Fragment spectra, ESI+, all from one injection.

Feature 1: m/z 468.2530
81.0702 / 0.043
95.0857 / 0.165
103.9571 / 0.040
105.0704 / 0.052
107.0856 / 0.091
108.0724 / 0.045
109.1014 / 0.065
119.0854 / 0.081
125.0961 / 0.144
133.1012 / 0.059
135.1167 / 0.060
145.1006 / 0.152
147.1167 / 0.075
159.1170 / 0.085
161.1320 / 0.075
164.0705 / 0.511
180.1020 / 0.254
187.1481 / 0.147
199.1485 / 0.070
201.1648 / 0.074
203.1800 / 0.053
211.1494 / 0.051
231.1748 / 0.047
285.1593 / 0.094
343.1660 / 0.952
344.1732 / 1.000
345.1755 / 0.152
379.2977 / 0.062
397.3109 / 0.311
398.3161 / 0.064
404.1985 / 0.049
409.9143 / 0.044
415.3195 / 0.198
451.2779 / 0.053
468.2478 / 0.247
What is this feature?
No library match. No formula scored well. By mass alone: 161.1320 C12H17+, 159.1170 C12H15+, 147.1167 C11H15+, 135.1167 C10H15+, 133.1012 C10H13+, 119.0854 C9H11+, 109.1014 C8H13+, 107.0856 C8H11+, 105.0704 C8H9+, 95.0857 C7H11+. Retention time: 270 s.

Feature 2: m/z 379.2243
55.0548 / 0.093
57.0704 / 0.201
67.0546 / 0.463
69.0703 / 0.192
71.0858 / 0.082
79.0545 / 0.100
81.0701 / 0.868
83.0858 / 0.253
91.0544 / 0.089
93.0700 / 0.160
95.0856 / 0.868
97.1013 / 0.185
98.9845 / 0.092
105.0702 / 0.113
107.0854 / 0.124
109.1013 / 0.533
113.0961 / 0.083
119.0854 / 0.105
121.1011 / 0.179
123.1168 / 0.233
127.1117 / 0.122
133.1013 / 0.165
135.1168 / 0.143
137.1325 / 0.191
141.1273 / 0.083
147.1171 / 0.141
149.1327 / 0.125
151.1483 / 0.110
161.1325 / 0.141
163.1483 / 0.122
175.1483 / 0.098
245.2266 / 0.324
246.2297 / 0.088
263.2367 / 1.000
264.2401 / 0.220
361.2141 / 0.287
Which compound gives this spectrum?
C18H36O6P+; most likely C18H35O6P as [M+H]+. No structure assigned. Another ion of the same compound would help confirm this. Retention time: 276 s.
Assigned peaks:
- 55.0548: C4H7+
- 57.0704: C4H9+
- 67.0546: C5H7+
- 69.0703: C5H9+
- 71.0858: C5H11+
- 79.0545: C6H7+
- 81.0701: C6H9+
- 83.0858: C6H11+
- 91.0544: C7H7+
- 93.0700: C7H9+
- 95.0856: C7H11+
- 97.1013: C7H13+
- 98.9845: H4O4P+
- 105.0702: C8H9+
- 107.0854: C8H11+
- 109.1013: C8H13+
- 113.0961: C7H13O+
- 119.0854: C9H11+
- 121.1011: C9H13+
- 123.1168: C9H15+
- 127.1117: C8H15O+
- 133.1013: C10H13+
- 135.1168: C10H15+
- 137.1325: C10H17+
- 141.1273: C9H17O+
- 147.1171: C11H15+
- 149.1327: C11H17+
- 151.1483: C11H19+
- 161.1325: C12H17+
- 163.1483: C12H19+
- 175.1483: C13H19+
- 361.2141: C18H34O5P+ (H2O lost)

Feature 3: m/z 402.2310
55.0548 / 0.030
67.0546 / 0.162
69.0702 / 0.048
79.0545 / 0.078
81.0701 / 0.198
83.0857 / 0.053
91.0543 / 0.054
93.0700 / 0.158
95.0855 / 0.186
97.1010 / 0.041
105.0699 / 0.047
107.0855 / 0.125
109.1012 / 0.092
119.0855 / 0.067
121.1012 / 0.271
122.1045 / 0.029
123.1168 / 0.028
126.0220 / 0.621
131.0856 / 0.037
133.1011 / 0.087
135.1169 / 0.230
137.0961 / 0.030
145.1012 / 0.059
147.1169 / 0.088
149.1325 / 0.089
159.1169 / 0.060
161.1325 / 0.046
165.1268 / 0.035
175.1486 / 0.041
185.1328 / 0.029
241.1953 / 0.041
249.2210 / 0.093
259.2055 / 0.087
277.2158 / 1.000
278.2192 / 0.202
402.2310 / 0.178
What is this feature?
Tentatively the lipid FA 18:3;O amide of taurine (C20H35NO5S, [M+H]+). Retention time: 279 s.
Assigned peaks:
- 67.0546: C5H7+
- 69.0702: C5H9+
- 79.0545: C6H7+
- 81.0701: C6H9+
- 83.0857: C6H11+
- 91.0543: C7H7+
- 93.0700: C7H9+
- 95.0855: C7H11+
- 97.1010: C7H13+
- 105.0699: C8H9+
- 107.0855: C8H11+
- 109.1012: C8H13+
- 119.0855: C9H11+
- 121.1012: C9H13+
- 126.0220: C2H8NO3S+
- 133.1011: C10H13+
- 135.1169: C10H15+
- 145.1012: C11H13+
- 147.1169: C11H15+
- 149.1325: C11H17+
- 159.1169: C12H15+
- 161.1325: C12H17+
- 175.1486: C13H19+
- 241.1953: C18H25+ (C2H11NO5S lost)
- 249.2210: C17H29O+ (C3H7NO4S lost)
- 259.2055: C18H27O+ (C2H9NO4S lost)
- 277.2158: C18H29O2+ (C2H7NO3S lost)
- 402.2310: C20H36NO5S+ precursor

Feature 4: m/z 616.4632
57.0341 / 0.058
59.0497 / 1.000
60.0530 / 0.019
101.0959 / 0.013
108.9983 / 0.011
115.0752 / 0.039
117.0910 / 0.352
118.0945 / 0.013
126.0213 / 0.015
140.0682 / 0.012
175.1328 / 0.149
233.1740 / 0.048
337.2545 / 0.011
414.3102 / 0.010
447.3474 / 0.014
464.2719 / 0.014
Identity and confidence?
Likely PPG (10), CC(O)COC(C)COC(C)COC(C)COC(C)COC(C)COC(C)COC(C)COC(C)COC(C)CO (C30H62O11, [M+NH4]+). Class: Organooxygen compounds. Retention time: 278 s.
Ranked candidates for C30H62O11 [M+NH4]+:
- 0.81 PPG (10), CC(O)COC(C)COC(C)COC(C)COC(C)COC(C)COC(C)COC(C)COC(C)COC(C)CO
- 0.06 CC(O)COC(C)COC(C)COC(C)COC(C)COCC(C)OCC(C)OCC(C)OCC(C)OCC(C)O
- 0.13 other
Assigned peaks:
- 57.0341: C3H5O+
- 59.0497: C3H7O+
- 117.0910: C6H13O2+
- 175.1328: C9H19O3+
- 233.1740: C12H25O4+

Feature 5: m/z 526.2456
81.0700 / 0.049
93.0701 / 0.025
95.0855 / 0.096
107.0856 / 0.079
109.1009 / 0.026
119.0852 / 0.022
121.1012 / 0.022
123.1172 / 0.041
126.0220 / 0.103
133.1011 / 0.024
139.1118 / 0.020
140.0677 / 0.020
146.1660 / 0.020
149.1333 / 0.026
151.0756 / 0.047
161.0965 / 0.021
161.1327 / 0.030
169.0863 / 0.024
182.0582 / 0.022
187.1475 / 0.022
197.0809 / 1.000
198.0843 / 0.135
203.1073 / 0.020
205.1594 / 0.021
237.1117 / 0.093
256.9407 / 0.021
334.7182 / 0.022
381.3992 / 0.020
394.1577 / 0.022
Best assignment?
Tentative composition C26H40NO8S+. A better scan would help confirm this. Retention time: 276 s.
Ranked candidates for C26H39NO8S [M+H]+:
- 0.10 COc1c(O)c(C)c(CC=C(C)CCC=C(C)CCC=C(C)C(=O)NCCS(=O)(=O)O)c(O)c1OC (in silico)
- 0.90 other
Assigned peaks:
- 81.0700: C6H9+
- 95.0855: C7H11+
- 107.0856: C8H11+
- 123.1172: C9H15+
- 126.0220: C2H8NO3S+
- 151.0756: C9H11O2+
- 197.0809: C10H13O4+
- 237.1117: C13H17O4+

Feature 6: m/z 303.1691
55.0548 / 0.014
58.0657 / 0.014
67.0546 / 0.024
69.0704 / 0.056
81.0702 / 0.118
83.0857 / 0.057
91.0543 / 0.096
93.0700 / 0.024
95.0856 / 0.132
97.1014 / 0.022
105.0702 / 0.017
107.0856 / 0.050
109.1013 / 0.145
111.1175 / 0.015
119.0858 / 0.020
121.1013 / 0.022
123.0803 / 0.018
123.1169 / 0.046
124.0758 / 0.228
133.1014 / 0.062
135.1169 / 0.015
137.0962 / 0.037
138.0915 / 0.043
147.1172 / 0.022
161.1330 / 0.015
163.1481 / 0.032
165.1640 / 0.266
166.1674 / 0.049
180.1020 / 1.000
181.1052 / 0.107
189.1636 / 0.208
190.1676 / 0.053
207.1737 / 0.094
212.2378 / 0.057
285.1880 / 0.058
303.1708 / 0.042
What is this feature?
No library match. Ranked ion formulas (unconfirmed): C17H23N2O3+ (score 0.17, explains 81%). By mass alone: 165.1640 C12H21+, 133.1014 C10H13+, 109.1013 C8H13+, 107.0856 C8H11+, 95.0856 C7H11+, 91.0543 C7H7+, 83.0857 C6H11+, 81.0702 C6H9+, 69.0704 C5H9+. Retention time: 271 s.

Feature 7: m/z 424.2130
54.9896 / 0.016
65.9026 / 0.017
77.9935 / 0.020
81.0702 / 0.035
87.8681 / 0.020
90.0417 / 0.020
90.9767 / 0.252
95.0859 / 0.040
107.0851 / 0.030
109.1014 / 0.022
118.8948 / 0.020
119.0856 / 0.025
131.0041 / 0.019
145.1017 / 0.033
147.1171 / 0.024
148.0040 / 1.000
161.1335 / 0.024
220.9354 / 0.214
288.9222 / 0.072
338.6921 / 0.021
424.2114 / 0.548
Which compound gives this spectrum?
C20H35NNaO5S+; most likely C20H35NO5S as [M+Na]+. No structure assigned. Class: Fatty Acyls. Retention time: 280 s.
Assigned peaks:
- 95.0859: C7H11+
- 424.2114: C20H35NNaO5S+ precursor

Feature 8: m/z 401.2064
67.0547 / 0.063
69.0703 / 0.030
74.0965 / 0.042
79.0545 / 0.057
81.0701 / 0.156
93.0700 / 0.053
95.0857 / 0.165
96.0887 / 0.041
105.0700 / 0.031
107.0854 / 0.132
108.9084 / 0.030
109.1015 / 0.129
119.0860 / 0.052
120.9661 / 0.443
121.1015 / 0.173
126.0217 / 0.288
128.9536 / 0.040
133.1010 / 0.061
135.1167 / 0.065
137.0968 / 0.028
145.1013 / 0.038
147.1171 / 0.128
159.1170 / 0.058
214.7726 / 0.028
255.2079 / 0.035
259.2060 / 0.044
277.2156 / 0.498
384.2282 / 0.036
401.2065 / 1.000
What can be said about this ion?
C18H35NaO6P+; most likely C18H35O6P as [M+Na]+. No structure assigned. A better scan would help confirm this. Retention time: 277 s.
Ranked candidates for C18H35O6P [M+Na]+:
- 0.16 12-phosphonooxy-(9E)-octadecenoate, CCCCCCC(CC=CCCCCCCCC(=O)O)OP(=O)(O)O
- 0.04 O=C(O)CCCCCCCC=CCCCCCCCCOP(=O)(O)O (in silico)
- 0.04 phosphono (Z,12R)-12-hydroxyoctadec-9-enoate, CCCCCCC(O)CC=CCCCCCCCC(=O)OP(=O)(O)O
- 0.76 other
Assigned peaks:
- 67.0547: C5H7+
- 69.0703: C5H9+
- 79.0545: C6H7+
- 81.0701: C6H9+
- 93.0700: C7H9+
- 95.0857: C7H11+
- 105.0700: C8H9+
- 107.0854: C8H11+
- 109.1015: C8H13+
- 119.0860: C9H11+
- 121.1015: C9H13+
- 133.1010: C10H13+
- 135.1167: C10H15+
- 137.0968: C9H13O+
- 145.1013: C11H13+
- 147.1171: C11H15+
- 159.1170: C12H15+
- 277.2156: C16H30NaO2+ (C2H5O4P lost)
- 401.2065: C18H35NaO6P+ precursor

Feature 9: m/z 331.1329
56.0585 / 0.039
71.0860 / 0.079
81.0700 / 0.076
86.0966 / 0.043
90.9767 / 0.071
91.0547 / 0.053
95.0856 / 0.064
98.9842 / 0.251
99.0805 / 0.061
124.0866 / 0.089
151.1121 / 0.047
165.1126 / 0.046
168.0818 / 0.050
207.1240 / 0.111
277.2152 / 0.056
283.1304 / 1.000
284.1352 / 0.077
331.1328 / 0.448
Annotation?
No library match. No formula scored well. Neutral losses: CH4S to 283.1304. By mass alone: 124.0866 C6H10N3+, 95.0856 C7H11+, 91.0547 C7H7+, 81.0700 C6H9+, 71.0860 C5H11+. Retention time: 282 s.

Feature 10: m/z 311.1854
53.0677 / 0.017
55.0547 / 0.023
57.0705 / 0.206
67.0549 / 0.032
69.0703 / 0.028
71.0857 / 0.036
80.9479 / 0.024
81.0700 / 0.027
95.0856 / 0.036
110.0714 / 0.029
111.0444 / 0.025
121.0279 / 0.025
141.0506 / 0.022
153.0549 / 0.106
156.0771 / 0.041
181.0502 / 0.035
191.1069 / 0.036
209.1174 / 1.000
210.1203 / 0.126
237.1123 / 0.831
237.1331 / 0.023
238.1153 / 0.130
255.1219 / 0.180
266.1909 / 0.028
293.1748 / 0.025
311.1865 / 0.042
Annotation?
C17H27O5+; most likely C17H26O5 as [M+H]+. No structure assigned. Retention time: 275 s.
Assigned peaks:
- 57.0705: C4H9+
- 153.0549: C8H9O3+ (C9H18O2 lost)
- 209.1174: C12H17O3+ (C5H10O2 lost)
- 237.1123: C13H17O4+ (C4H10O lost)
- 255.1219: C13H19O5+ (C4H8 lost)
- 311.1865: C17H27O5+ precursor

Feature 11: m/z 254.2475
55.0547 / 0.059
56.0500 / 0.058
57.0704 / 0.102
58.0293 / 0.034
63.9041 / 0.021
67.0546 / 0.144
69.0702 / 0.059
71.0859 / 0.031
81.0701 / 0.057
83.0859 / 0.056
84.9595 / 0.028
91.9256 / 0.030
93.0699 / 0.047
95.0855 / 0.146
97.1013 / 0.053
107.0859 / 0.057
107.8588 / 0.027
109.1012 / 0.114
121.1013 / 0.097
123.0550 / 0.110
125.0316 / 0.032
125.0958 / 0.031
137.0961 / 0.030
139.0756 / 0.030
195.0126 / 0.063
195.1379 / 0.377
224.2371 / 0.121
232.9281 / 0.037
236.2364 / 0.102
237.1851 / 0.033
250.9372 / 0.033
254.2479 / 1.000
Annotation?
Composition C16H32NO+; not identified further. Retention time: 276 s.
Assigned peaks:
- 55.0547: C4H7+ (C12H25NO lost)
- 56.0500: C3H6N+ (C13H26O lost)
- 57.0704: C4H9+ (C12H23NO lost)
- 58.0293: C2H4NO+ (C14H28 lost)
- 67.0546: C5H7+ (C11H25NO lost)
- 69.0702: C5H9+ (C11H23NO lost)
- 71.0859: C5H11+ (C11H21NO lost)
- 81.0701: C6H9+ (C10H23NO lost)
- 83.0859: C6H11+ (C10H21NO lost)
- 93.0699: C7H9+ (C9H23NO lost)
- 95.0855: C7H11+ (C9H21NO lost)
- 97.1013: C7H13+ (C9H19NO lost)
- 107.0859: C8H11+ (C8H21NO lost)
- 109.1012: C8H13+ (C8H19NO lost)
- 121.1013: C9H13+ (C7H19NO lost)
- 125.0958: C8H13O+ (C8H19N lost)
- 137.0961: C9H13O+ (C7H19N lost)
- 224.2371: C15H30N+ (CH2O lost)
- 236.2364: C16H30N+ (H2O lost)
- 254.2479: C16H32NO+ precursor

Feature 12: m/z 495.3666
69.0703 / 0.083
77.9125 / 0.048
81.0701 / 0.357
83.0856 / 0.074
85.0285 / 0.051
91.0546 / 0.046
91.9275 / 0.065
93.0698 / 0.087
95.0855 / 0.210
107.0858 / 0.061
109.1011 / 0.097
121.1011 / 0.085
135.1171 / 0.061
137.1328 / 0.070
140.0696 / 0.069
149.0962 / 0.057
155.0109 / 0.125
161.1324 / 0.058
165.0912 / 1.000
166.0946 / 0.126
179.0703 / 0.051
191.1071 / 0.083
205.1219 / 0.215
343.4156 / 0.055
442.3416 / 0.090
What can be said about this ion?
C29H51O6+; most likely C29H50O6 as [M+H]+. No structure assigned. A better scan would help confirm this. Retention time: 275 s.
Assigned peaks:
- 69.0703: C5H9+
- 81.0701: C6H9+
- 83.0856: C6H11+
- 85.0285: C4H5O2+
- 91.0546: C7H7+
- 93.0698: C7H9+
- 95.0855: C7H11+
- 107.0858: C8H11+
- 109.1011: C8H13+
- 121.1011: C9H13+
- 135.1171: C10H15+
- 137.1328: C10H17+
- 149.0962: C10H13O+
- 161.1324: C12H17+
- 165.0912: C10H13O2+
- 179.0703: C10H11O3+
- 191.1071: C12H15O2+
- 205.1219: C13H17O2+

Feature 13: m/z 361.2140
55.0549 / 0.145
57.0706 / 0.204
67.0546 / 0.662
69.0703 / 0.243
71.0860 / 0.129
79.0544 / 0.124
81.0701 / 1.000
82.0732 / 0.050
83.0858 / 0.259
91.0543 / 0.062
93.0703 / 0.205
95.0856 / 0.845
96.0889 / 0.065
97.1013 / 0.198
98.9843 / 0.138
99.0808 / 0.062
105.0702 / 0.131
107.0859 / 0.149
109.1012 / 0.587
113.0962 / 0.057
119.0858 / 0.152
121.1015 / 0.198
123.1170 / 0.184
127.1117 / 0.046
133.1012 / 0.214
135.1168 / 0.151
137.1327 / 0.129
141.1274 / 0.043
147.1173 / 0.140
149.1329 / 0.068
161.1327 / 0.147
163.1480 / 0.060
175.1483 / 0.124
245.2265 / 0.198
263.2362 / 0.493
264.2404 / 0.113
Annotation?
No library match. Ranked ion formulas (unconfirmed): C18H34O5P+ (score 0.15, explains 96%); C20H29N2O4+ (score 0.08, explains 93%). Neutral losses: H3PO4 to 263.2362. By mass alone: 163.1480 C12H19+, 161.1327 C12H17+, 149.1329 C11H17+, 147.1173 C11H15+, 137.1327 C10H17+, 135.1168 C10H15+, 133.1012 C10H13+, 123.1170 C9H15+, 121.1015 C9H13+, 119.0858 C9H11+, 109.1012 C8H13+, 107.0859 C8H11+, 105.0702 C8H9+, 97.1013 C7H13+, 95.0856 C7H11+, 93.0703 C7H9+, 91.0543 C7H7+, 83.0858 C6H11+, 81.0701 C6H9+, 79.0544 C6H7+, 71.0860 C5H11+, 69.0703 C5H9+, 67.0546 C5H7+, 57.0706 C4H9+, 55.0549 C4H7+. Retention time: 276 s.

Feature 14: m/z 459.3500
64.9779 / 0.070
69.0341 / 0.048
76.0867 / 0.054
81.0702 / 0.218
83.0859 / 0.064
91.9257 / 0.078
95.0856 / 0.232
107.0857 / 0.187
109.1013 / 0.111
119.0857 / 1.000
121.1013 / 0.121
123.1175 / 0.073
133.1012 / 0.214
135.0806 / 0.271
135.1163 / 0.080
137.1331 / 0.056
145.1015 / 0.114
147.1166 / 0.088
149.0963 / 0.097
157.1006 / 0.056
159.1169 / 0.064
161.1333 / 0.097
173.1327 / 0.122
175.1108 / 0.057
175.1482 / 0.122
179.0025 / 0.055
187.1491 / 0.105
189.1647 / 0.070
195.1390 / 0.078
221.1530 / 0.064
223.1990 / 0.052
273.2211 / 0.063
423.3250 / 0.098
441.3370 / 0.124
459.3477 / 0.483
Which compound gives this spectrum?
C29H47O4+; most likely C29H46O4 as [M+H]+. No structure assigned. Retention time: 281 s.
Assigned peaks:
- 69.0341: C4H5O+
- 81.0702: C6H9+
- 83.0859: C6H11+
- 95.0856: C7H11+
- 107.0857: C8H11+
- 109.1013: C8H13+
- 119.0857: C9H11+
- 121.1013: C9H13+
- 123.1175: C9H15+
- 133.1012: C10H13+
- 135.0806: C9H11O+
- 135.1163: C10H15+
- 137.1331: C10H17+
- 145.1015: C11H13+
- 147.1166: C11H15+
- 149.0963: C10H13O+
- 157.1006: C12H13+
- 159.1169: C12H15+
- 161.1333: C12H17+
- 173.1327: C13H17+
- 175.1108: C12H15O+
- 175.1482: C13H19+
- 187.1491: C14H19+
- 189.1647: C14H21+
- 195.1390: C12H19O2+
- 221.1530: C14H21O2+
- 273.2211: C19H29O+ (C10H18O3 lost)
- 423.3250: C29H43O2+ (2 H2O lost)
- 441.3370: C29H45O3+ (H2O lost)
- 459.3477: C29H47O4+ precursor

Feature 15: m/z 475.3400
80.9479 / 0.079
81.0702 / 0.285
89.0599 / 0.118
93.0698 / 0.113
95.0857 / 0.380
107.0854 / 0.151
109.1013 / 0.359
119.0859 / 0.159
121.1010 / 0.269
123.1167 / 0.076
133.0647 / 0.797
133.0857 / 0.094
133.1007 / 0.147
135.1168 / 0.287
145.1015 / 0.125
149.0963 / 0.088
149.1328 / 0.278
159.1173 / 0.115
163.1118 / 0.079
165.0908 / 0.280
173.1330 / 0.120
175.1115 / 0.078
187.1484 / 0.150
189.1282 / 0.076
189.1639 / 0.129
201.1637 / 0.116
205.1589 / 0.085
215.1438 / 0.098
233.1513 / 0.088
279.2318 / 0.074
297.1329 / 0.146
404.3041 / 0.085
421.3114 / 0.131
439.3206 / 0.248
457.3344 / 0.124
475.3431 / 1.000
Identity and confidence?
Tentative composition C29H47O5+. Another ion of the same compound would help confirm this. Retention time: 277 s.
Assigned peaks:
- 81.0702: C6H9+
- 93.0698: C7H9+
- 95.0857: C7H11+
- 107.0854: C8H11+
- 109.1013: C8H13+
- 119.0859: C9H11+
- 121.1010: C9H13+
- 123.1167: C9H15+
- 133.0647: C9H9O+
- 133.1007: C10H13+
- 135.1168: C10H15+
- 145.1015: C11H13+
- 149.0963: C10H13O+
- 149.1328: C11H17+
- 159.1173: C12H15+
- 163.1118: C11H15O+
- 165.0908: C10H13O2+
- 173.1330: C13H17+
- 175.1115: C12H15O+
- 187.1484: C14H19+
- 189.1282: C13H17O+
- 189.1639: C14H21+
- 201.1637: C15H21+
- 205.1589: C14H21O+
- 215.1438: C15H19O+
- 279.2318: C18H31O2+ (C11H16O3 lost)
- 421.3114: C29H41O2+ (3 H2O lost)
- 439.3206: C29H43O3+ (2 H2O lost)
- 457.3344: C29H45O4+ (H2O lost)
- 475.3431: C29H47O5+ precursor

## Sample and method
Organism or sample type: Mus musculus
Mass spectrometer: Q Exactive
Preparation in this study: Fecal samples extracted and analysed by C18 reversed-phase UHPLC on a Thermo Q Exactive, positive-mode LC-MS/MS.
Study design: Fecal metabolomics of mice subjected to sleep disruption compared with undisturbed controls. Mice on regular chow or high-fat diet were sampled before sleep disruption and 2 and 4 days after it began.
Time: before sleep disruption
Material: feces
Medium: high-fat diet
Method: C18 RP UHPLC, Q Exactive, positive mode
Latitude and longitude as deposited: 42.06 N, 87.67 W
Treatment: control (no sleep disruption)
Strain: C57BL/6N
Study: ONR MouseStudy
